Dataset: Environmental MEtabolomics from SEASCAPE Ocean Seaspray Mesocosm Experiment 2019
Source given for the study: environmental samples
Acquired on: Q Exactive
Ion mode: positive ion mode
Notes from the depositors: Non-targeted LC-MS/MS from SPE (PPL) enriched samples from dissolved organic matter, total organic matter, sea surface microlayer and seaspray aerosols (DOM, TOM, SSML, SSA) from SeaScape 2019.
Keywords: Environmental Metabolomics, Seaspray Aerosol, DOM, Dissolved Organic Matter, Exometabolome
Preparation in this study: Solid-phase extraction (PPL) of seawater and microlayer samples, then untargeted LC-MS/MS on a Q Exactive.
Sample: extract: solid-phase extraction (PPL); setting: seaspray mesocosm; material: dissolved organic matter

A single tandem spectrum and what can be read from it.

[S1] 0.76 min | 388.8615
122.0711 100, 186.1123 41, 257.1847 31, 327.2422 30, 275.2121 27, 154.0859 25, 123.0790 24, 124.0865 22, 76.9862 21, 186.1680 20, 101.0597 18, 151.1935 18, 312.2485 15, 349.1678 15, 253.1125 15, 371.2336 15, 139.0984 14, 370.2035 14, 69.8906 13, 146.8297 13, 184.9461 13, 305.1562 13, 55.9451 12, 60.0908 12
By mass alone: 154.0859 C8H12NO2+, 124.0865 C6H10N3+, 122.0711 C6H8N3+, 101.0597 C5H9O2+.
